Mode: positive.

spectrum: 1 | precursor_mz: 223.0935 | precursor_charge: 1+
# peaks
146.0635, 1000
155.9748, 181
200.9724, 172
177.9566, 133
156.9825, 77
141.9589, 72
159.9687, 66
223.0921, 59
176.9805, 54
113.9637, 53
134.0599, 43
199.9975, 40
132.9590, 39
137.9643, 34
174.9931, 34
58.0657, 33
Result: Best ion formula, uncertain: C10H16NaO4+. The call may need more than this one scan. Some main peaks are unassigned, so the spectrum may be mixed. tR 0.7 min.

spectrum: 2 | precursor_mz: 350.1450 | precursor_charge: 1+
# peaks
126.0549, 1000 <C6H8NO2+>
168.0653, 370 <C8H10NO3+>
108.0444, 273 <C6H6NO+>
116.0707, 117 <C5H10NO2+>
138.0554, 105 <C7H8NO2+>
70.0654, 95 <C4H8N+>
228.0847, 89
318.1188, 83 <C13H20NO8+ loss of CH4O>
90.9766, 83
84.0446, 65 <C4H6NO+>
84.0812, 65 <C5H10N+>
156.1962, 64
98.0601, 60 <C5H8NO+>
193.2198, 53
60.0449, 43 <C2H6NO+>
Result: Best ion formula, uncertain: C14H24NO9+. tR 0.8 min.

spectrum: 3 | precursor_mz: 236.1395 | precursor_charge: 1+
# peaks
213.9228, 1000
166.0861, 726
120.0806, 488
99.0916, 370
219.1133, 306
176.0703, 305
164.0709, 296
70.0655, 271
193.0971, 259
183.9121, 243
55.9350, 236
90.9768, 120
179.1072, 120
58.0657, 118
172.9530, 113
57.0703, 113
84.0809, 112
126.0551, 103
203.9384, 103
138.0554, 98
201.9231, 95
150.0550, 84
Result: Precursor loses NH3 to 219.1133. Fragments with one fitting formula: 138.0554 C7H8NO2+, 126.0551 C6H8NO2+, 120.0806 C8H10N+, 99.0916 C5H11N2+, 84.0809 C5H10N+, 70.0655 C4H8N+, 58.0657 C3H8N+, 57.0703 C4H9+. Possible markers: 120.0806 (phenylalanine immonium), 70.0655 (proline immonium). tR 1.0 min.

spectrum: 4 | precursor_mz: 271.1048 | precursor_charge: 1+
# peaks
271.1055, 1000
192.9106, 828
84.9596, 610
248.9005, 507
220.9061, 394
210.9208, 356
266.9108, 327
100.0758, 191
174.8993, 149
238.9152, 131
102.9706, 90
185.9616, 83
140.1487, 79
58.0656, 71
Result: Best ion formula, uncertain: C13H16N2NaO3+. This ion alone may not settle the call. Some main peaks are unassigned, so the spectrum may be mixed. tR 1.2 min.

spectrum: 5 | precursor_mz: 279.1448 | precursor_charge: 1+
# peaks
114.0662, 1000 <C4H8N3O+>
104.0707, 184 <C4H10NO2+>
149.0235, 114 <C8H5O3+>
279.1442, 110 <precursor>
234.1337, 104
166.0862, 68 <C9H12NO2+>
200.9186, 58
228.9120, 40
256.9094, 26
Result: Tentatively CN(CC(=O)NC(Cc1ccccc1)C(=O)O)C(=N)N or a related isomer (C13H18N4O3, [M+H]+). tR 1.5 min.
Structure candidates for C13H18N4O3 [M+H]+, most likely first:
- CN(CC(=O)NC(Cc1ccccc1)C(=O)O)C(=N)N: 66%
- none of these: 34%

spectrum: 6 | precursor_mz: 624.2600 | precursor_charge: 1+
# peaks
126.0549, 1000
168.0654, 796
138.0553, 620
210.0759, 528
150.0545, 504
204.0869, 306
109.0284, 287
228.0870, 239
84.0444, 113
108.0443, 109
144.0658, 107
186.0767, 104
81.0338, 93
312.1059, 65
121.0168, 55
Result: Formula candidates: C37H38NO8+ 0.34. Fragments with one fitting formula: 144.0658 C6H10NO3+, 138.0553 C7H8NO2+, 109.0284 C6H5O2+, 84.0444 C4H6NO+, 81.0338 C5H5O+. tR 1.6 min.

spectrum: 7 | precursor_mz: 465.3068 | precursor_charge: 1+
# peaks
100.0757, 1000 <C5H10NO+>
465.3074, 832 <precursor>
130.0866, 336 <C6H12NO2+>
171.1492, 274 <C9H19N2O+>
201.1594, 79 <C10H21N2O2+>
70.0652, 77 <C4H8N+>
116.0705, 71 <C5H10NO2+>
84.0810, 69 <C5H10N+>
317.2547, 52 <C15H33N4O3+>
390.3669, 47
102.0548, 46 <C4H8NO2+>
420.9189, 45
114.0656, 44 <C4H8N3O+>
111.9970, 43
58.0658, 36
58.9899, 34
Result: Likely formula C24H40N4O5 ([M+H]+, ion C24H41N4O5+). tR 2.1 min.
Structure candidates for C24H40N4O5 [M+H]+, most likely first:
- CC(=O)NCCCNCCCCN(CCCNC(=O)C(C)O)C(=O)CCc1ccc(O)cc1 (in silico): 11%
- none of these: 89%

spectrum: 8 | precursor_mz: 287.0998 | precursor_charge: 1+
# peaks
287.1006, 1000 <precursor>
228.0627, 730 <C11H11NNaO3+ loss of C2H5NO>
84.0808, 256 <C5H10N+>
72.0810, 255 <C4H10N+>
86.0965, 101 <C5H12N+>
259.0491, 79
229.0652, 68
70.0652, 57 <C4H8N+>
66.9346, 56
208.2440, 54
54.0581, 39
Result: Tentatively N-gamma-Acetyl-N-2-formyl-5-methoxykynurenamine, COc1ccc(NC=O)c(C(=O)CCNC(C)=O)c1 (C13H16N2O4, [M+Na]+). tR 2.2 min.
Structure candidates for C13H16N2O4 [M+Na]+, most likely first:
- N-gamma-Acetyl-N-2-formyl-5-methoxykynurenamine, COc1ccc(NC=O)c(C(=O)CCNC(C)=O)c1: 62%
- none of these: 38%

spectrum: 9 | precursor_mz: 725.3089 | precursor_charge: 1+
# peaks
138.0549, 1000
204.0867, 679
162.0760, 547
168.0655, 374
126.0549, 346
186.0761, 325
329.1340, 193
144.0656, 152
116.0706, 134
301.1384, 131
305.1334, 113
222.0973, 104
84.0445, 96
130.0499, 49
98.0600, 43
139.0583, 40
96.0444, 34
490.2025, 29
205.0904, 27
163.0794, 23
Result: Fragments with one fitting formula: 144.0656 C6H10NO3+, 138.0549 C7H8NO2+, 116.0706 C5H10NO2+, 84.0445 C4H6NO+. tR 2.2 min.

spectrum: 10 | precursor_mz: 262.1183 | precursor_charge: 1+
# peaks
234.1236, 1000 <C12H16N3O2+ loss of CO>
113.0709, 228 <C5H9N2O+>
116.0707, 188 <C5H10NO2+>
70.0654, 168 <C4H8N+>
120.0810, 159 <C8H10N+>
262.1190, 83 <precursor>
235.1265, 64
97.0760, 46 <C5H9N2+>
233.0919, 42 <C12H13N2O3+ loss of CH3N>
176.0700, 39
84.0810, 35
85.0761, 23
Result: Best ion formula, uncertain: C13H16N3O3+. tR 2.3 min.

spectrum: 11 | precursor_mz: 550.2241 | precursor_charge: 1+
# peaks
126.0549, 1000 <C6H8NO2+>
162.0758, 632 <C6H12NO4+>
168.0651, 527 <C8H10NO3+>
108.0443, 292 <C6H6NO+>
116.0706, 152 <C5H10NO2+>
70.0654, 134 <C4H8N+>
138.0549, 116 <C7H8NO2+>
84.0445, 76 <C4H6NO+>
292.2880, 73
140.0682, 72
321.9347, 72
382.4392, 72
228.0860, 69 <C10H14NO5+>
199.8221, 69
398.3271, 66
410.2961, 64
311.3175, 63
160.8905, 63
357.0174, 62
66.0170, 60
249.1460, 58
Result: Best ion formula, uncertain: C22H36N3O13+. tR 2.3 min.
Structure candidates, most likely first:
- (NAG)(anNAM)-A, CC(=O)NC1C(OC2C3COC(O3)C(NC(C)=O)C2OC(C)C(=O)NC(C)C(=O)O)OC(CO)C(O)C1O as [M+H]+: 8%
- CC(=O)NC1C2OCC(O2)C(OC2OC(COC(C)=O)C(OC(C)=O)C(OC(C)=O)C2NC(C)=O)C1O as [M+NH4]+: 4%
- none of these: 88%

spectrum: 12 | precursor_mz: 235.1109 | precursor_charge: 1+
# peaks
158.0810, 1000 <C7H12NO3+ loss of C2H7NS>
179.1063, 859
149.0742, 802 <C5H13N2OS+ loss of C4H6O2>
235.1116, 777 <precursor>
84.0809, 707 <C5H10N+>
118.0861, 357 <C5H12NO2+>
57.0703, 312 <C4H9+>
102.0372, 244 <C4H8NS+>
117.9978, 224
88.0217, 224 <C3H6NS+>
99.9870, 223
81.0700, 215 <C6H9+>
193.9313, 209
116.0704, 201 <C5H10NO2+>
93.0697, 193 <C7H9+>
95.0492, 175 <C6H7O+>
116.8934, 164
72.0443, 160 <C3H6NO+>
72.9019, 137
72.9091, 135
78.0371, 134 <C2H8NS+>
Result: Best ion formula, uncertain: C9H19N2O3S+. The call may need more than this one scan. tR 2.4 min.

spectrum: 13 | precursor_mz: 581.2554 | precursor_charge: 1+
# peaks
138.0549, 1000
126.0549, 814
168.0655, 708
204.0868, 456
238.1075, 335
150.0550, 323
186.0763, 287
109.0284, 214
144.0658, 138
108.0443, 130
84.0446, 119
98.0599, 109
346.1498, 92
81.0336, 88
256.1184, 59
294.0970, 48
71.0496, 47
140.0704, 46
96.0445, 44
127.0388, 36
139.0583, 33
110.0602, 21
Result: Fragments with one fitting formula: 144.0658 C6H10NO3+, 126.0549 C6H8NO2+, 109.0284 C6H5O2+, 84.0446 C4H6NO+, 81.0336 C5H5O+. tR 2.5 min.

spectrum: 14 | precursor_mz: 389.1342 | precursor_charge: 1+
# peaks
224.0553, 1000 <C10H10NO5+>
164.0341, 387 <C8H6NO3+>
84.0808, 353 <C5H10N+>
295.0978, 228 <C18H15O4+ loss of CH6N2O3>
86.0964, 222 <C5H12N+>
208.0601, 101 <C10H10NO4+>
70.0654, 95 <C4H8N+>
72.0809, 93 <C4H10N+>
89.0596, 88 <C4H9O2+>
116.0705, 88 <C5H10NO2+>
261.1049, 66
325.1099, 53
133.0863, 52 <C6H13O3+>
249.1177, 49
355.6584, 46
226.0697, 45 <C10H12NO5+>
318.9923, 43
126.0548, 41 <C6H8NO2+>
Result: Likely formula C19H20N2O7 ([M+H]+, ion C19H21N2O7+). Likely class: Carboxylic acids and derivatives. A better scan would help confirm this. tR 2.6 min.

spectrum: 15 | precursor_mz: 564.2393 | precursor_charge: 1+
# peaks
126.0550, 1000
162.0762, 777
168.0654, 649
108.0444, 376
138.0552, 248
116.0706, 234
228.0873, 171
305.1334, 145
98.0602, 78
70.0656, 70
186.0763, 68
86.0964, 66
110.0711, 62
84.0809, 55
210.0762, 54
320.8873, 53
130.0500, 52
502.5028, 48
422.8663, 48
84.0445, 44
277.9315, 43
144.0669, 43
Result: Formula candidates: C23H38N3O13+ 0.12. Fragments with one fitting formula: 138.0552 C7H8NO2+, 130.0500 C5H8NO3+, 126.0550 C6H8NO2+, 116.0706 C5H10NO2+, 110.0711 C5H8N3+, 108.0444 C6H6NO+, 98.0602 C5H8NO+, 86.0964 C5H12N+, 84.0809 C5H10N+, 70.0656 C4H8N+. tR 2.6 min.

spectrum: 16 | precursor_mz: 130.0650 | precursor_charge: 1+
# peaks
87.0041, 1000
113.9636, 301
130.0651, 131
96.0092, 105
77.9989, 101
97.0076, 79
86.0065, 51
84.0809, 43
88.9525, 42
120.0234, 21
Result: Best ion formula, uncertain: C9H8N+. Possibly formed in the source. Some main peaks are unassigned, so the spectrum may be mixed. tR 2.8 min.

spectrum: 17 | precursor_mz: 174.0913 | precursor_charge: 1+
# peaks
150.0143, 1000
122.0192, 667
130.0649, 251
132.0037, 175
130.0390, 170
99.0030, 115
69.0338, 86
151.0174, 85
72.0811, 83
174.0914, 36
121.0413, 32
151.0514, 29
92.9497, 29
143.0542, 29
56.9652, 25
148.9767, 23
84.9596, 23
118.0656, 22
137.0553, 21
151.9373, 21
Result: Best ion formula, uncertain: C11H12NO+. Possibly formed in the source. Some main peaks are unassigned, so the spectrum may be mixed. tR 2.8 min.

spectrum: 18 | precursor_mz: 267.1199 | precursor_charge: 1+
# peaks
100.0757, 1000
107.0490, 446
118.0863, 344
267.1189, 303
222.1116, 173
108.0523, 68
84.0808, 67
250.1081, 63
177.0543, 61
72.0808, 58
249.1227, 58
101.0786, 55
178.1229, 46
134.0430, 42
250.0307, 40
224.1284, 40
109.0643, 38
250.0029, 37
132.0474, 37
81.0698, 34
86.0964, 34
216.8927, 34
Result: Best ion formula, uncertain: C12H20NaO5+. This ion alone may not settle the call. Some main peaks are unassigned, so the spectrum may be mixed. tR 2.8 min.

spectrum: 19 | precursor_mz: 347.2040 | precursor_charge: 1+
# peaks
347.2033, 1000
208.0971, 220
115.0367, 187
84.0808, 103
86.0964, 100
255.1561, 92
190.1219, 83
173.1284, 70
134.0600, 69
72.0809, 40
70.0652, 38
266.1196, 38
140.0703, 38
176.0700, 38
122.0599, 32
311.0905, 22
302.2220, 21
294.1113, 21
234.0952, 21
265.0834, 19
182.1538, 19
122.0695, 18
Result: Fragments with one fitting formula: 86.0964 C5H12N+, 84.0808 C5H10N+, 72.0809 C4H10N+, 70.0652 C4H8N+. Possible markers: 86.0964 (leucine or isoleucine immonium), 84.0808 (lysine or pipecolate immonium), 70.0652 (proline immonium). tR 2.9 min.

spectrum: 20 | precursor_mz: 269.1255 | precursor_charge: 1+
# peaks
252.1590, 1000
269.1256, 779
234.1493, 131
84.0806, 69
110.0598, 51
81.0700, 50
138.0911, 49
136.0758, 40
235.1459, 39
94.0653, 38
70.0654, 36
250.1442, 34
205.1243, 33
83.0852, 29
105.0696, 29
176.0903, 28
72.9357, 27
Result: The ion is C14H18N2NaO2+. This ion alone may not settle the call. Some main peaks are unassigned, so the spectrum may be mixed. tR 3.1 min.

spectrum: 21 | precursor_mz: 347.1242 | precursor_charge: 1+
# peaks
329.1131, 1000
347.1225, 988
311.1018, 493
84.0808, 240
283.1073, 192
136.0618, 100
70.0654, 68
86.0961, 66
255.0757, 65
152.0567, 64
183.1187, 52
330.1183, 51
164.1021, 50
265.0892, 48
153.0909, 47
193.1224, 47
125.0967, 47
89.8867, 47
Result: Formula candidates: C17H19N2O6+ 0.69. If right, neutral C17H18N2O6, [M+H]+. Under C17H19N2O6+: assigned ions: 329.1131 C17H17N2O5+, 311.1018 C17H15N2O4+, 283.1073 C16H15N2O3+, 255.0757 C14H11N2O3+, 153.0909 C9H13O2+, 125.0967 C8H13O+, 86.0961 C5H12N+, 84.0808 C5H10N+, 70.0654 C4H8N+. Precursor loses H2O to 329.1131, CH2O2 + H2O to 283.1073. tR 3.1 min.

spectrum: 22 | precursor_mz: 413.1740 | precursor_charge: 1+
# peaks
206.0814, 1000 <C11H12NO3+>
283.1102, 674 <C13H19N2O3S+>
149.0740, 495 <C5H13N2OS+>
107.0491, 428 <C7H7O+>
395.1627, 292 <C19H27N2O5S+ loss of H2O>
84.0808, 216 <C5H10N+>
136.0759, 188 <C8H10NO+>
371.0575, 102
70.0654, 95 <C4H8N+>
132.0476, 72 <C5H10NOS+>
164.0704, 70 <C9H10NO2+>
116.0705, 66 <C5H10NO2+>
373.0959, 65
140.0687, 64
102.0373, 61 <C4H8NS+>
387.4715, 59
138.8388, 48
86.1083, 46
81.0337, 42 <C5H5O+>
Result: Likely formula C19H28N2O6S ([M+H]+, ion C19H29N2O6S+). A better scan would help confirm this. tR 3.3 min.
Structure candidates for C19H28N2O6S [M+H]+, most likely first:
- CC(C)(CO)C(O)C(=O)NCCC(=O)NCCSC(=O)Cc1ccc(O)cc1 (in silico): 14%
- none of these: 86%

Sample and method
Species: Mus musculus
Mass spectrometer: Q Exactive
Preparation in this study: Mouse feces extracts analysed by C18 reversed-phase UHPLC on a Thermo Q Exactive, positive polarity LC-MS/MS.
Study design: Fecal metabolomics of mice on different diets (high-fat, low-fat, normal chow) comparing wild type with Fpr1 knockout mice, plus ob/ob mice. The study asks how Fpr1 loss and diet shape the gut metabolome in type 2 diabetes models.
Material: feces
Genotype: Fpr1 knockout
Medium: normal chow diet
Dataset: SEED - Fpr1
Tags: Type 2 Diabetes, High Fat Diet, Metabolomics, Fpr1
